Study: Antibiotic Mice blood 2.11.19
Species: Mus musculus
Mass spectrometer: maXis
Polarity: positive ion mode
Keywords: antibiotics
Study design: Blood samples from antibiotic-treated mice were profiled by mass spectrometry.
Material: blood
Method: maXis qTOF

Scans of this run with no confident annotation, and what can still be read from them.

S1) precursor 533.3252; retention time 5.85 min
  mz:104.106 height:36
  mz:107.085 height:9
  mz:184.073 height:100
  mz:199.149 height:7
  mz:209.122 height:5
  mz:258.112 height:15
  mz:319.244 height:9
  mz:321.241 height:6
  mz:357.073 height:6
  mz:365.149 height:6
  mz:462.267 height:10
Fragments with one fitting formula: 107.085 C8H11+, 104.106 C5H14NO+. Commonly read as 104.106 (choline), though other structures fit. Formula candidates: C26H49N2O7S+, score 0.23. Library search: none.

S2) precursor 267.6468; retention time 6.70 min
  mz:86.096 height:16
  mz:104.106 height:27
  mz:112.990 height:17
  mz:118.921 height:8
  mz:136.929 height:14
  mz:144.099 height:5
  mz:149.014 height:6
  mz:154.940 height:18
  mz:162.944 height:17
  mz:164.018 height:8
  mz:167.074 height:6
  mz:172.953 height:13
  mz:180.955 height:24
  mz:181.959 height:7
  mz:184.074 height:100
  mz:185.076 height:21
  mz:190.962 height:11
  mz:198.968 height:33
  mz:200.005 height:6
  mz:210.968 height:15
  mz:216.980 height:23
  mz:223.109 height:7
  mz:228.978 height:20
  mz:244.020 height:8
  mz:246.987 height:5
Formula: undetermined. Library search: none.

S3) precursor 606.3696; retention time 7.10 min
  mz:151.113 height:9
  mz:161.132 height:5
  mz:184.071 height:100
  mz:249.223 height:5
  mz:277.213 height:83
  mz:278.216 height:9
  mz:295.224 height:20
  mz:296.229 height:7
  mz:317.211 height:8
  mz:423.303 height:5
Fragments with one fitting formula: 161.132 C12H17+, 151.113 C10H15O+. Formula: undetermined. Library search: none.

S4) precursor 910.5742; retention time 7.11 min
  mz:109.105 height:6
  mz:149.132 height:5 ion:C11H17+
  mz:164.959 height:5 ion:C3H2O6P+
  mz:184.074 height:56
  mz:341.301 height:7
  mz:342.023 height:6
  mz:352.161 height:5 ion:C14H26NO9+
  mz:433.297 height:12
  mz:434.252 height:7
  mz:557.287 height:43
  mz:558.316 height:6
  mz:611.217 height:5
  mz:616.232 height:6
  mz:616.357 height:100
  mz:617.351 height:32
  mz:618.289 height:5
  mz:618.354 height:7
  mz:877.481 height:5
Best ion formula, uncertain: C47H86NNaO12P+. This ion alone may not settle the call. Confidence 0.55.

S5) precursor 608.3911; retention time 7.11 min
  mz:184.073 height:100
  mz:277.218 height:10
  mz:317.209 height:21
Formula candidates: C30H59NO9P+, score 0.41. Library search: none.

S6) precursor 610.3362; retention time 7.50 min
  mz:86.095 height:5 ion:C5H12N+
  mz:154.050 height:5 ion:C7H8NO3+
  mz:169.125 height:7
  mz:184.072 height:100
  mz:185.077 height:14
  mz:279.234 height:4
  mz:280.230 height:5
  mz:341.305 height:4 ion:C21H41O3+
  mz:354.304 height:8
  mz:425.330 height:12
Tentatively the lipid PS 22:1;O (C28H52NO11P, [M+H]+). Confidence 0.76.

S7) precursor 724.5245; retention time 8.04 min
  mz:79.058 height:6
  mz:85.096 height:5
  mz:93.070 height:5 ion:C7H9+
  mz:97.047 height:5
  mz:97.065 height:5 ion:C6H9O+
  mz:105.071 height:5 ion:C8H9+
  mz:109.098 height:6
  mz:129.056 height:8 ion:C6H9O3+
  mz:157.117 height:5
  mz:174.069 height:6
  mz:184.073 height:100
  mz:185.075 height:8
  mz:186.073 height:5
  mz:231.096 height:5
  mz:241.179 height:5 ion:C14H25O3+
  mz:270.220 height:6 ion:C19H28N+
  mz:279.263 height:8
  mz:280.267 height:6
  mz:297.285 height:5
  mz:361.270 height:28 ion:C23H37O3+
  mz:362.283 height:11
  mz:472.202 height:5
  mz:580.265 height:7
  mz:722.502 height:5
Best ion formula, uncertain: C41H75NO7P+. Likely class: Glycerophospholipids. Confidence 0.78.

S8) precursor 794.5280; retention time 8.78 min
  mz:146.980 height:5 ion:C2H5NaO4P+
  mz:184.072 height:100
  mz:185.074 height:7
  mz:611.462 height:28
  mz:612.465 height:9
  mz:613.477 height:4
  mz:735.457 height:25 ion:C39H69NaO9P+
  mz:736.464 height:9
  mz:737.469 height:10 ion:C39H71NaO9P+
  mz:794.537 height:11 ion:C42H78NNaO9P+ (precursor)
Best ion formula, uncertain: C42H78NNaO9P+. Likely class: Glycerophospholipids. A better scan would help confirm this. Confidence 0.79.

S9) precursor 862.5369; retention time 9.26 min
  mz:184.043 height:4
  mz:184.072 height:100
  mz:185.079 height:11 ion:C9H13O4+
  mz:268.004 height:7
  mz:283.997 height:10
Tentatively the lipid PC 38:5;O (C46H82NO9P, [M+K]+). This ion alone may not settle the call. Confidence 0.58.

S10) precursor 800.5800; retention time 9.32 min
  mz:184.073 height:100
  mz:185.077 height:6
  mz:401.340 height:77 ion:C27H45O2+
  mz:402.343 height:24
Probably PC 36:3;O, C44H82NO9P, as [M+H]+. Confidence 0.72.

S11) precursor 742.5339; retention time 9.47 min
  mz:93.071 height:5 ion:C7H9+
  mz:95.082 height:8
  mz:105.072 height:5
  mz:171.104 height:5
  mz:184.072 height:100
  mz:185.078 height:5
  mz:199.149 height:6 ion:C15H19+
  mz:201.167 height:8
  mz:207.216 height:8
  mz:220.144 height:5
  mz:227.180 height:4 ion:C17H23+
  mz:240.248 height:4
  mz:245.230 height:4
  mz:273.095 height:5
  mz:313.217 height:4 ion:C21H29O2+
  mz:313.273 height:25 ion:C19H37O3+
  mz:333.197 height:7
  mz:369.348 height:12
  mz:375.209 height:4
  mz:599.448 height:6
  mz:599.497 height:14
  mz:600.515 height:4
  mz:601.499 height:10
  mz:602.516 height:6 ion:C38H68NO4+
  mz:605.544 height:6
Best ion formula, uncertain: C41H77NO8P+. Likely class: Glycerophospholipids. Confidence 0.76.

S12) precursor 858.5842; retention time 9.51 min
  mz:87.098 height:5
  mz:146.982 height:4
  mz:184.073 height:100
  mz:185.079 height:11 ion:C9H13O4+
  mz:208.001 height:4 ion:C5H7NO6P+
  mz:267.998 height:11
  mz:283.998 height:10
  mz:305.980 height:5
  mz:313.262 height:8
  mz:342.309 height:4
  mz:600.533 height:5 ion:C39H70NO3+
  mz:601.519 height:5 ion:C39H69O4+
  mz:646.412 height:4
  mz:671.496 height:9
  mz:672.509 height:4
  mz:673.511 height:7
  mz:697.528 height:4
  mz:856.588 height:8
Tentatively CCCCCC=CCC(O)C(O)CCCCCCCC(=O)OCC(COP(=O)([O-])OCC[N+](C)(C)C)OC(=O)CCCCCCCCCCc1oc(CCC)c(C)c1C or a related isomer (C46H84NO11P, [M+H]+). Confidence 0.50.

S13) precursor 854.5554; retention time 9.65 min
  mz:81.070 height:5 ion:C6H9+
  mz:120.964 height:5
  mz:165.035 height:5
  mz:165.129 height:5
  mz:184.037 height:7 ion:C4H11NO5P+
  mz:184.072 height:100
  mz:185.073 height:11
  mz:208.000 height:13 ion:C5H7NO6P+
  mz:262.936 height:4
  mz:268.004 height:10 ion:C3H11NO11P+
  mz:283.020 height:5 ion:C8H12O9P+
  mz:283.995 height:21 ion:C10H7NO7P+
  mz:284.989 height:6
  mz:305.937 height:5
  mz:305.980 height:11
  mz:385.273 height:7
  mz:439.218 height:4
  mz:506.215 height:5 ion:C22H37NO10P+
  mz:551.502 height:7 ion:C35H67O4+
  mz:552.490 height:5
  mz:579.251 height:6
  mz:671.497 height:6
  mz:834.466 height:4
  mz:854.543 height:8 ion:C46H81NO11P+ (precursor)
Likely formula C46H80NO11P ([M+H]+, ion C46H81NO11P+). Confidence 0.80.
Ranked candidates for C46H80NO11P [M+H]+: 0.13 PC(18:4(6Z,9Z,12Z,15Z)/PGF1alpha), CCC=CCC=CCC=CCC=CCCCCC(=O)OCC(COP(=O)([O-])OCC[N+](C)(C)C)OC(=O)CCCCCCC1C(O)CC(O)C1C=CC(O)CCCCC | 0.06 CCC=CCC(O)C=CC1C2CC(OO2)C1CC=CCCCC(=O)OC(COC(=O)CCCCCCCC=CCCCCCCCC)COP(=O)([O-])OCC[N+](C)(C)C | 0.81 not listed

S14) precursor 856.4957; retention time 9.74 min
  mz:86.099 height:5
  mz:119.085 height:5 ion:C9H11+
  mz:125.006 height:6
  mz:149.100 height:5
  mz:172.069 height:5
  mz:184.074 height:100
  mz:185.076 height:7
  mz:208.000 height:8 ion:C5H7NO6P+
  mz:267.998 height:8
  mz:283.016 height:5 ion:C15H8O4P+
  mz:284.002 height:13
  mz:285.003 height:11
  mz:305.975 height:8
  mz:322.014 height:6
  mz:546.252 height:5
  mz:575.517 height:5
  mz:599.503 height:6 ion:C39H67O4+
  mz:655.519 height:9
  mz:670.487 height:6 ion:C37H68NO9+
  mz:671.492 height:9
  mz:854.536 height:6
Best ion formula, uncertain: C44H75NO13P+. Confidence 0.66.
Ranked candidates for C44H74NO13P [M+H]+: 0.07 CCC=CCC(O)C=CC1C2CC(OO2)C1CC=CCCCC(=O)OC(COC(=O)CCCCCCCC=CCCCCCCCC)COP(=O)(O)OCC(N)C(=O)O | 0.93 not listed

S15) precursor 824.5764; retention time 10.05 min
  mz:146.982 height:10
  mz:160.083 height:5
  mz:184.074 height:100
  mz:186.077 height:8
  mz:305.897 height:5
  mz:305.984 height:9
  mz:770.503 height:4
Probably PC 38:5;O, C46H82NO9P, as [M+H]+. Confidence 0.78.
